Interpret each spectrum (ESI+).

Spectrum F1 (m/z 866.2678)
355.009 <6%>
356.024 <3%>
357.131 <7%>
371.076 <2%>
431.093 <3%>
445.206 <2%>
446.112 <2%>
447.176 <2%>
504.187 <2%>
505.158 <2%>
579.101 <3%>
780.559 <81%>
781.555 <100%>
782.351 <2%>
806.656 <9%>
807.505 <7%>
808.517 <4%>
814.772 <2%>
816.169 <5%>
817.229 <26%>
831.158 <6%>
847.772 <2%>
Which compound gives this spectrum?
Reads as siloxane background ion. This scan alone may not settle the call. RT 18.9 min.

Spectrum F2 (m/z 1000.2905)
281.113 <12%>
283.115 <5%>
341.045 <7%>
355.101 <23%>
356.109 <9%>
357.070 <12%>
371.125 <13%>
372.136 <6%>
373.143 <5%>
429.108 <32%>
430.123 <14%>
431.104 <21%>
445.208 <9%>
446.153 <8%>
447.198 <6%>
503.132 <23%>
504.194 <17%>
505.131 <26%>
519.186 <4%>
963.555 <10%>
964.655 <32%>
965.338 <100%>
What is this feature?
Reads as siloxane background ion. This scan alone may not settle the call. RT 19.0 min.

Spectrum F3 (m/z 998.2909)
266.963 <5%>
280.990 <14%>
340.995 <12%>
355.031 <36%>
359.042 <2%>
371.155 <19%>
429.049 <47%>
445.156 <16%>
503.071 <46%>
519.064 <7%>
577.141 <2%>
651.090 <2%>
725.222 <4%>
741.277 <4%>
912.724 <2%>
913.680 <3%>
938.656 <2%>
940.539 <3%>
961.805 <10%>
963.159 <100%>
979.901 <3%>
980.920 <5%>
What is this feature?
Reads as siloxane background ion. This scan alone may not settle the call. RT 19.1 min.

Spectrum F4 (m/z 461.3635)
96.127 <1%>
132.121 <1%>
149.024 <100%> "C8H5O3+"
167.034 <3%>
177.091 <2%>
255.121 <1%>
316.123 <1%>
338.274 <1%>
426.236 <1%>
429.374 <1%>
452.188 <1%>
Annotation?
Best ion formula, uncertain: C29H49O4+. Likely class: Benzene and substituted derivatives. RT 19.2 min.
Candidates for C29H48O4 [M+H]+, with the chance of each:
- 2-henicosoxycarbonylbenzoic acid, CCCCCCCCCCCCCCCCCCCCCOC(=O)c1ccccc1C(=O)O 0.25
- 1-O-decyl 2-O-undecyl benzene-1,2-dicarboxylate, CCCCCCCCCCCOC(=O)c1ccccc1C(=O)OCCCCCCCCCC 0.11
- 2-O-heptan-2-yl 1-O-tetradecyl benzene-1,2-dicarboxylate, CCCCCCCCCCCCCCOC(=O)c1ccccc1C(=O)OC(C)CCCCC 0.04
- 1-O-octyl 2-O-tridecyl benzene-1,2-dicarboxylate, CCCCCCCCCCCCCOC(=O)c1ccccc1C(=O)OCCCCCCCC 0.04
- none of these 0.56

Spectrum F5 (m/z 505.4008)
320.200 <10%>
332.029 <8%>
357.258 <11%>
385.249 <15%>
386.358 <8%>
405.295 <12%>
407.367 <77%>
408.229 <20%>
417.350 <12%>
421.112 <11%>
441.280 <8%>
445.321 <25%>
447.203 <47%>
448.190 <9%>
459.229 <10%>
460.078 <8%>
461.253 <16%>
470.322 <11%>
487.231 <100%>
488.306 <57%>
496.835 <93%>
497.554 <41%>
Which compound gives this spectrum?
Best ion formula, uncertain: C30H53N2O4+. This scan alone may not settle the call. Much of the strong signal is not assigned to this ion. RT 19.2 min.

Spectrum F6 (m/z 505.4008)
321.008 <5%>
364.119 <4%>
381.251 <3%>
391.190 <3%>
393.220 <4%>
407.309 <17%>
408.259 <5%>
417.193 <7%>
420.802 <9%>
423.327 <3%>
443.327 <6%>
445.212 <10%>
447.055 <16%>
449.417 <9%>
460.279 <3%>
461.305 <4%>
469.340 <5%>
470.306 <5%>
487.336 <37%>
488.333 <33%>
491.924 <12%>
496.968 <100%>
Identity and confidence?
Best ion formula, uncertain: C30H53N2O4+. This scan alone may not settle the call. RT 19.4 min.

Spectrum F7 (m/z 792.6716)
184.064 <16%>
264.264 <39%>
366.418 <1%>
444.453 <1%>
526.480 <1%>
600.743 <3%>
612.646 <100%> "C43H82N+"
614.651 <11%>
630.653 <34%> "C43H84NO+"
651.584 <2%>
733.463 <1%>
What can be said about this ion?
Probably HexCer 42:2;O2, C48H91NO8, as [M+H-H2O]+. This scan alone may not settle the call. RT 19.6 min.

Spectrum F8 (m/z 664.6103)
133.086 <100%>
151.097 <3%>
177.113 <30%>
195.123 <10%> "C8H19O5+"
221.139 <2%>
239.150 <9%> "C10H23O6+"
283.176 <67%> "C12H27O7+"
496.270 <1%>
647.542 <1%>
What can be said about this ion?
Best ion formula, uncertain: C38H82NO7+. RT 19.6 min.
Candidates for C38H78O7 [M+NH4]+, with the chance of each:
- CCCCCCCCCCCCCCCCCCCCCCCCCCOCCOCCOCCOCCOCCOCCO (in silico) 0.19
- none of these 0.81

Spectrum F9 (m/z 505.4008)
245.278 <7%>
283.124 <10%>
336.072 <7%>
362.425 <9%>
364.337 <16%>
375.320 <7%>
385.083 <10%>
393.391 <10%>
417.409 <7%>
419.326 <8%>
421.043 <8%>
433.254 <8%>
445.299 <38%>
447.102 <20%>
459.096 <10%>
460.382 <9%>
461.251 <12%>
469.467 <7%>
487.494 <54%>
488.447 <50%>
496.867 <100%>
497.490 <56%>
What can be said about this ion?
Best ion formula, uncertain: C30H53N2O4+. This scan alone may not settle the call. Much of the strong signal is not assigned to this ion. RT 19.8 min.

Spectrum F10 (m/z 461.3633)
149.024 <100%> "C8H5O3+"
167.035 <2%>
195.936 <1%>
227.793 <1%>
229.825 <1%>
255.120 <2%>
Best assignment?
C29H49O4+; most likely C29H48O4 as [M+H]+. No structure assigned. Likely class: Benzene and substituted derivatives. RT 19.8 min.
Candidates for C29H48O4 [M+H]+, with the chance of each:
- 1-O-decyl 2-O-undecyl benzene-1,2-dicarboxylate, CCCCCCCCCCCOC(=O)c1ccccc1C(=O)OCCCCCCCCCC 0.23
- 2-henicosoxycarbonylbenzoic acid, CCCCCCCCCCCCCCCCCCCCCOC(=O)c1ccccc1C(=O)O 0.11
- none of these 0.66

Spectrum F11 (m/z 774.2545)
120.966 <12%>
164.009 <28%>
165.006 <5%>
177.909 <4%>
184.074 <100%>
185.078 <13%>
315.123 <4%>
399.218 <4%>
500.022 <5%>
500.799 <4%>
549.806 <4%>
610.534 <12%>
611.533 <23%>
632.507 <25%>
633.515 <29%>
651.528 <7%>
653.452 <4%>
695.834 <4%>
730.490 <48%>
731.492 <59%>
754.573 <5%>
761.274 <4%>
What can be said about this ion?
Reads as siloxane background ion. This scan alone may not settle the call. RT 19.8 min.

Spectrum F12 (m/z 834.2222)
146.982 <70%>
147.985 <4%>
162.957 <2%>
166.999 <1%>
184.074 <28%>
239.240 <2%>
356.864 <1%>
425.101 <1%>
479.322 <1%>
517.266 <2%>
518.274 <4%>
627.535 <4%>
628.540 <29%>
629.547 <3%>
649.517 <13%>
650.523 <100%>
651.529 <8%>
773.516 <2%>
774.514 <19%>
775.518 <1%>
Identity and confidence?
Reads as siloxane background ion. This scan alone may not settle the call. RT 19.9 min.

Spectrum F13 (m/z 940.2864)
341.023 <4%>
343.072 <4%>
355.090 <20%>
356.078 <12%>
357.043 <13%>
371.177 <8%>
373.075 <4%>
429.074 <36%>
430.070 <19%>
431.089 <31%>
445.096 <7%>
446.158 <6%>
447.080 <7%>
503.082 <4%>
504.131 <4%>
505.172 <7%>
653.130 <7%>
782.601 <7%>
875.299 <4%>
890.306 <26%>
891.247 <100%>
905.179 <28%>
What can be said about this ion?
Reads as siloxane background ion. This scan alone may not settle the call. RT 20.2 min.

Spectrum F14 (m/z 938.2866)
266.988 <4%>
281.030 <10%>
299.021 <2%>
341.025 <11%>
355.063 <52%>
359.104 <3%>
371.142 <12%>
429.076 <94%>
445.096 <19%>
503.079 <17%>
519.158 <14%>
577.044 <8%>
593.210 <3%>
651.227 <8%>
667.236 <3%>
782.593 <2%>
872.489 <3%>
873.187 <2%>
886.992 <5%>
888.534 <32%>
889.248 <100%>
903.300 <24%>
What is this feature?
Reads as siloxane background ion. This scan alone may not settle the call. RT 20.4 min.

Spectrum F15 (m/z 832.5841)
146.982 <41%> "C2H5NaO4P+"
203.181 <1%>
341.306 <8%> "C21H41O3+"
469.272 <2%>
489.240 <5%> "C25H39NaO6P+"
627.538 <16%>
649.518 <100%>
773.512 <14%> "C43H75NaO8P+ (C3H9N lost)"
832.586 <3%> "C46H84NNaO8P+ precursor"
Which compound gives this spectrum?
A weak lead: PC 38:4, C46H84NO8P, [M+Na]+. RT 20.6 min.

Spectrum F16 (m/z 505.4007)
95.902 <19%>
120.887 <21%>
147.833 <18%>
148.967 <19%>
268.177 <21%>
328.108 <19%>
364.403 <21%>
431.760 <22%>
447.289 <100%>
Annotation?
Best ion formula, uncertain: C30H53N2O4+. This scan alone may not settle the call. Much of the strong signal is not assigned to this ion. RT 20.7 min.

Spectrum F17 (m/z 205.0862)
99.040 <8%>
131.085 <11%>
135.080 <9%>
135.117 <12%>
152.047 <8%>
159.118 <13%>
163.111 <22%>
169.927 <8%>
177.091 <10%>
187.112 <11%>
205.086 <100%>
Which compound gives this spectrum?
Best ion formula, uncertain: C12H13O3+. This scan alone may not settle the call. RT 20.8 min.

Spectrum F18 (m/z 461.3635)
120.085 <1%>
123.041 <1%>
135.920 <1%>
149.024 <100%> "C8H5O3+"
167.035 <3%>
187.056 <1%>
192.786 <1%>
245.835 <1%>
255.121 <2%>
269.139 <1%>
329.155 <1%>
383.884 <1%>
Identity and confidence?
C29H49O4+; most likely C29H48O4 as [M+H]+. No structure assigned. Likely class: Benzene and substituted derivatives. RT 20.8 min.
Candidates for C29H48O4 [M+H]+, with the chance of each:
- 1-O-decyl 2-O-undecyl benzene-1,2-dicarboxylate, CCCCCCCCCCCOC(=O)c1ccccc1C(=O)OCCCCCCCCCC 0.16
- 2-henicosoxycarbonylbenzoic acid, CCCCCCCCCCCCCCCCCCCCCOC(=O)c1ccccc1C(=O)O 0.10
- 2-O-heptan-2-yl 1-O-tetradecyl benzene-1,2-dicarboxylate, CCCCCCCCCCCCCCOC(=O)c1ccccc1C(=O)OC(C)CCCCC 0.03
- none of these 0.71

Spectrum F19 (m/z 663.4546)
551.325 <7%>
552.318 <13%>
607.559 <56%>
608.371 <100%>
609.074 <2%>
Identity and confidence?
Ion formula C42H64O4P+; adduct and structure open. This scan alone may not settle the call. Much of the strong signal is not assigned to this ion. RT 20.9 min.

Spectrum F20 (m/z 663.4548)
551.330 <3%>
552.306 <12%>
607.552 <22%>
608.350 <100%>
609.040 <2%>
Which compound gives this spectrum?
Ion formula C42H64O4P+; adduct and structure open. This scan alone may not settle the call. Much of the strong signal is not assigned to this ion. RT 21.1 min.

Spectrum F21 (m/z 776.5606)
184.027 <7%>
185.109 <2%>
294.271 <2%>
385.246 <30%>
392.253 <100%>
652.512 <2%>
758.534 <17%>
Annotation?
Best ion formula, uncertain: C45H79NO7P+. RT 21.1 min.

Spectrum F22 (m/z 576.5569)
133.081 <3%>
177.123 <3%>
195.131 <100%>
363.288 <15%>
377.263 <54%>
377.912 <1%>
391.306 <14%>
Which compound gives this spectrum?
Best ion formula, uncertain: C34H74NO5+. This scan alone may not settle the call. Much of the strong signal is not assigned to this ion. RT 21.2 min.

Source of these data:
Species: Homo sapiens
Instrument: LTQ Velos ETD
Sample metadata: clinical group: reference population (no known metabolic disease); material: cerebrospinal fluid; method: lipidomics LC-MS/MS positive mode
Data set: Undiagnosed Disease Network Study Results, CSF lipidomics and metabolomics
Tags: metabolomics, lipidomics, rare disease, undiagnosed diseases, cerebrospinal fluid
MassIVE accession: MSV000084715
